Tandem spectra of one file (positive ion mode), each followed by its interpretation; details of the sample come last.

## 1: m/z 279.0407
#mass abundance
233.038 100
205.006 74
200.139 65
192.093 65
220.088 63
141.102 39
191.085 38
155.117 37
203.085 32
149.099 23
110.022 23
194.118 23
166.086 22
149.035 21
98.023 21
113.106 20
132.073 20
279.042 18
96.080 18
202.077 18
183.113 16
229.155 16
Losses from the precursor: CH2O2 to 233.038. No confident formula. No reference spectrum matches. tR 307 s.

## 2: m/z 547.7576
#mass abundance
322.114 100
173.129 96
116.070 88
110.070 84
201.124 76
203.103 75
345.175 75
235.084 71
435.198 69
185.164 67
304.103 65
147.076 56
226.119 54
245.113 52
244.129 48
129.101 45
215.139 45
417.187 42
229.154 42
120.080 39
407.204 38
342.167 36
Fragments with one fitting formula: 116.070 C5H10NO2+. No confident formula. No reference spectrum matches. tR 220 s.

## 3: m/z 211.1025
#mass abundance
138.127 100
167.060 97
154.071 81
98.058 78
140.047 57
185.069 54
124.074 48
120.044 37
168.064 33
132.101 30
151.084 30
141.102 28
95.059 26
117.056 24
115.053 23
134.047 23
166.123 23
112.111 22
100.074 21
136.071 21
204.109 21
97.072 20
Losses from the precursor: C2H5NO2 to 136.071. Fragments with one fitting formula: 112.111 C7H14N+. No confident formula. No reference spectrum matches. tR 216 s.

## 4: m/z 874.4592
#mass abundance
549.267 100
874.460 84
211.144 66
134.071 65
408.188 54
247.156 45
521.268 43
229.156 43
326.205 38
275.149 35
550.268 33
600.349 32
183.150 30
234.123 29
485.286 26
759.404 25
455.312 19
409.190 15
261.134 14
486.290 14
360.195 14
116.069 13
Fragments with one fitting formula: 116.069 C5H10NO2+. No confident formula. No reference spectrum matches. tR 371 s.

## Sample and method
Species: Photorhabdus or Xenorhabdus
Acquired on: impact
Preparation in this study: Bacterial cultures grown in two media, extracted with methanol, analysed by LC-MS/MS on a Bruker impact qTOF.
Extract: methanol
Material: bacterial culture extract
Method: Bruker impact qTOF LC-MS/MS
Study: PhotoXeno Thai screen
